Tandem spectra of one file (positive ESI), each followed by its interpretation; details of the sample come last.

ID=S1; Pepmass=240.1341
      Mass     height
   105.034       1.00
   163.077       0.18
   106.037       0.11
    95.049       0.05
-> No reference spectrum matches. Candidate ion formulas, none certain: C11H18N3O3+, score 0.75. If right, neutral C11H17N3O3, [M+H]+. Observed at 268 s.

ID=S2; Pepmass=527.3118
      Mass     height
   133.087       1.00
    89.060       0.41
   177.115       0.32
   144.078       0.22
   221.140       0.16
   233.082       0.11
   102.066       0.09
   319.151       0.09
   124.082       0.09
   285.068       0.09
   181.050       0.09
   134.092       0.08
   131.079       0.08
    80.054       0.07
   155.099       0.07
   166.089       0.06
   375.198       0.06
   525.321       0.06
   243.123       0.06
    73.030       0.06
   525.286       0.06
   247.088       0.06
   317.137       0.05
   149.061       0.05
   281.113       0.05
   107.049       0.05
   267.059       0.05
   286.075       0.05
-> Ion formula probably C24H47O12+. This scan alone may not settle the call. Observed at 237 s.

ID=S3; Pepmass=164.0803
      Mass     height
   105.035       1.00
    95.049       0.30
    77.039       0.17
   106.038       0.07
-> The ion is C10H11O2+. What was isolated is the M+1 isotope of that ion. Observed at 272 s.

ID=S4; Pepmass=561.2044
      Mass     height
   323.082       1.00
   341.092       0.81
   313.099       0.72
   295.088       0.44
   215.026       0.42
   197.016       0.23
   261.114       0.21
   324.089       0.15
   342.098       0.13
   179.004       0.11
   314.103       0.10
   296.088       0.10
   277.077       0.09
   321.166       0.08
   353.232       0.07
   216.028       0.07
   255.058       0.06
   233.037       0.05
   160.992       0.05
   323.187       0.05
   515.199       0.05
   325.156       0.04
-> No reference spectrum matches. Candidate ion formulas, none certain: C27H33N2O11+, score 0.10. Observed at 279 s.

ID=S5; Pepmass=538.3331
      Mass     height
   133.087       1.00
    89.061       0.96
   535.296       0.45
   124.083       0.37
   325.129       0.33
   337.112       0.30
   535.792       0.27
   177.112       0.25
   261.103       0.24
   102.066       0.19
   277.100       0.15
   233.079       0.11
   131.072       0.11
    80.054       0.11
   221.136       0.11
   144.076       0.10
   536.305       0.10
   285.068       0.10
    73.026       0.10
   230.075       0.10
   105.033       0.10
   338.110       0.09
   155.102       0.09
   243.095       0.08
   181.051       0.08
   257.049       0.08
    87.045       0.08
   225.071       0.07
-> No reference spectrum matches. No formula scored well. Fragments with one fitting formula: 89.061 C4H9O2+, 87.045 C4H7O2+. Often a marker: 89.061 (polyethylene glycol unit); isomers are possible. Observed at 239 s.

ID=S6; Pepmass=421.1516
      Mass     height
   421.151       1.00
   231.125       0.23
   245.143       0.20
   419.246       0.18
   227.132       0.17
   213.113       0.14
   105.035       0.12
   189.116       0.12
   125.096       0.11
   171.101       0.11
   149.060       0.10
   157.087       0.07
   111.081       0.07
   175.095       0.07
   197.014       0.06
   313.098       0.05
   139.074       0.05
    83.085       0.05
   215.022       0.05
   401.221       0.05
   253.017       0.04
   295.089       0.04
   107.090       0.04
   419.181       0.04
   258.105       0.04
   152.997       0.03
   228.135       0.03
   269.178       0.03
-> Ion formula probably C19H26NaO9+. This scan alone may not settle the call. Observed at 274 s.

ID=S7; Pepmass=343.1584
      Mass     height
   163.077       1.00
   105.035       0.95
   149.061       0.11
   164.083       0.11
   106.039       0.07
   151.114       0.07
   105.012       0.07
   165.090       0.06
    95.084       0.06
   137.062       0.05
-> Tentatively Di(propylene glycol) dibenzoate, CC(COCC(C)OC(=O)c1ccccc1)OC(=O)c1ccccc1 (C20H22O5, [M+H]+). Observed at 259 s.
Chance of each structure for C20H22O5 [M+H]+: Di(propylene glycol) dibenzoate, CC(COCC(C)OC(=O)c1ccccc1)OC(=O)c1ccccc1 (60%); 2-(2-benzoyloxypropoxy)propyl benzoate, CC(COC(=O)c1ccccc1)OCC(C)OC(=O)c1ccccc1 (11%); 3-(3-benzoyloxypropoxy)propyl benzoate, O=C(OCCCOCCCOC(=O)c1ccccc1)c1ccccc1 (10%); 2-(1-benzoyloxypropan-2-yloxy)propyl benzoate, CC(COC(=O)c1ccccc1)OC(C)COC(=O)c1ccccc1 (9%); something else (10%)

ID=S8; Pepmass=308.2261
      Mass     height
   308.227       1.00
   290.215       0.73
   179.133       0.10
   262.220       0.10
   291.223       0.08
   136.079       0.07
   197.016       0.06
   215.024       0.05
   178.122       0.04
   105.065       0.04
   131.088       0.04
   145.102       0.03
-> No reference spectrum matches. Candidate ion formulas, none certain: C15H34NO3S+, score 0.13. Mass differences fit H2O to 290.215, CH2O2 to 262.220. Observed at 255 s.

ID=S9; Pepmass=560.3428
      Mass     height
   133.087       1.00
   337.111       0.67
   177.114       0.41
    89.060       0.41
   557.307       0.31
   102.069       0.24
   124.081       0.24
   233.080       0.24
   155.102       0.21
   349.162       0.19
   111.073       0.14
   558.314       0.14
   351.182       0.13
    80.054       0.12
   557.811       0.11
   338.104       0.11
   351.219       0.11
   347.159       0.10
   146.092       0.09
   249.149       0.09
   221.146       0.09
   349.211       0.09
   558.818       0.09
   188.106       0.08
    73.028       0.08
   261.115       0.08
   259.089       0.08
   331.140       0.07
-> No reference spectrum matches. No formula scored well. Fragments with one fitting formula: 89.060 C4H9O2+, 73.028 C3H5O2+. Often a marker: 89.060 (polyethylene glycol unit); isomers are possible. Observed at 242 s.

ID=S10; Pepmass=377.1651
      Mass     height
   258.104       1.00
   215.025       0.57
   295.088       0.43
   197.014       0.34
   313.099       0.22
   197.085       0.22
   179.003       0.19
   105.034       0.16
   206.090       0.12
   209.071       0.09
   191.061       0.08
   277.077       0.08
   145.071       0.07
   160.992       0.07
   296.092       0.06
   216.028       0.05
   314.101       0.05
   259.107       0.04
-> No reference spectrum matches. Candidate ion formulas, none certain: C18H25N4O3S+, score 0.11. Observed at 276 s.

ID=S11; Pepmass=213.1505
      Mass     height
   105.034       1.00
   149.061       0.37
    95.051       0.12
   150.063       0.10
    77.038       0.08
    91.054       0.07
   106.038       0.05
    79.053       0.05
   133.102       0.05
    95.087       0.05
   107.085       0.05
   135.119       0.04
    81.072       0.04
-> The ion is C12H21O3+. This scan alone may not settle the call. Observed at 282 s.

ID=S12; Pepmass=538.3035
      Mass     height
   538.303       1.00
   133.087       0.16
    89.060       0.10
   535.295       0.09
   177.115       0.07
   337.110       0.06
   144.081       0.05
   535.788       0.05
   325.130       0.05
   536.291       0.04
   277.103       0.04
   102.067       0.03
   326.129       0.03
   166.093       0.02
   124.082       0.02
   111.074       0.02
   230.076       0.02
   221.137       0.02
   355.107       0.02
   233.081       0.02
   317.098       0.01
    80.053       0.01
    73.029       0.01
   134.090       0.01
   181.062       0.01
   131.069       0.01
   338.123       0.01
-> Ion formula probably C26H45NNaO9+. Another ion of the same compound would help confirm this. Observed at 238 s.

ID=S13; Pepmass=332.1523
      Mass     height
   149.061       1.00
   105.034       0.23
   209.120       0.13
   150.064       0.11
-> Likely Diethylene glycol dibenzoate, O=C(OCCOCCOC(=O)c1ccccc1)c1ccccc1 (C18H18O5, [M+NH4]+). Class: Benzene and substituted derivatives. This scan alone may not settle the call. Observed at 260 s.
Chance of each structure for C18H18O5 [M+NH4]+: Diethylene glycol dibenzoate, O=C(OCCOCCOC(=O)c1ccccc1)c1ccccc1 (85%); something else (15%)

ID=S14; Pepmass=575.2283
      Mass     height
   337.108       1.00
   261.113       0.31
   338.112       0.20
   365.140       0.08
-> Ion formula probably C31H36NaO9+. Observed at 267 s.

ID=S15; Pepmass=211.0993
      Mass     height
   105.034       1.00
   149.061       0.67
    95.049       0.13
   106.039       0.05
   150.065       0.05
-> Likely 2-(2-Hydroxyethoxy)ethyl benzoate, O=C(OCCOCCO)c1ccccc1 (C11H14O4, [M+H]+). Observed at 253 s.
Chance of each structure for C11H14O4 [M+H]+: 2-(2-Hydroxyethoxy)ethyl benzoate, O=C(OCCOCCO)c1ccccc1 (75%); something else (25%)

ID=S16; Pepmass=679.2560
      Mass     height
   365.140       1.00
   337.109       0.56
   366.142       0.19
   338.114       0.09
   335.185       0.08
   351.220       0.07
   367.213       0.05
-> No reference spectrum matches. Candidate ion formulas, none certain: C33H43O15+, score 0.16; C40H39O10+, score 0.08. Observed at 258 s.

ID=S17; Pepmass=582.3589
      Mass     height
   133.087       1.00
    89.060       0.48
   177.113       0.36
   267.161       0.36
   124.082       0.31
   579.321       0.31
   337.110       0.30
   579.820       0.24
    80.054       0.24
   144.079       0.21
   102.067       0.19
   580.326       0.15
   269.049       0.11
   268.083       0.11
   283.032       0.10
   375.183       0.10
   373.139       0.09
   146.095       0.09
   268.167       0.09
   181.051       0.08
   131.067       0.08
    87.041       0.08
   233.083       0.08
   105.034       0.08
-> Ion formula probably C38H48NO4+. Another ion of the same compound would help confirm this. Observed at 244 s.

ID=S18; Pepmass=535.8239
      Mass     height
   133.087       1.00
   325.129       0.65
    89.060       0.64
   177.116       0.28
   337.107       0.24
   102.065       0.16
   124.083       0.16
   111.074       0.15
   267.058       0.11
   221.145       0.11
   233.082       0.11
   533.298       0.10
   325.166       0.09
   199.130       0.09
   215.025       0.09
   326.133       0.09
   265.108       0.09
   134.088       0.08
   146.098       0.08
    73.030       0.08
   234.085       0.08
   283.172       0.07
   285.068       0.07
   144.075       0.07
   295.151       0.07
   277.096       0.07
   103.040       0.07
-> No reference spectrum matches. No formula scored well. Fragments with one fitting formula: 144.075 C5H10N3O2+, 89.060 C4H9O2+, 73.030 C3H5O2+. Often a marker: 89.060 (polyethylene glycol unit); isomers are possible. Observed at 239 s.

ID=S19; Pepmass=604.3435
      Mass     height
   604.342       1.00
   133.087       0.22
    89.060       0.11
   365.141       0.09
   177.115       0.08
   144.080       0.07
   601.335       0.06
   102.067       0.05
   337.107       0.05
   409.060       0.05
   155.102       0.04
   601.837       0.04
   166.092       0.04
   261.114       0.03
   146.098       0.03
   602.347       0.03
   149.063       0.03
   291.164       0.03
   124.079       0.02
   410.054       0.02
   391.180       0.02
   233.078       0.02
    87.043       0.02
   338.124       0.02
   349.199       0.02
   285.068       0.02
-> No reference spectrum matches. No formula scored well. Fragments with one fitting formula: 89.060 C4H9O2+, 87.043 C4H7O2+. Often a marker: 89.060 (polyethylene glycol unit); isomers are possible. Observed at 245 s.

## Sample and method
Organism or sample type: Homo sapiens
Mass spectrometer: maXis
Preparation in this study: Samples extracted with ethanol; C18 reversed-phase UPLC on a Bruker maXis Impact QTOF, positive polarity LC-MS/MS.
Method: C18 RP-UPLC maXis Impact positive mode
Clinical group: healthy late preterm infant
Material: skin swab
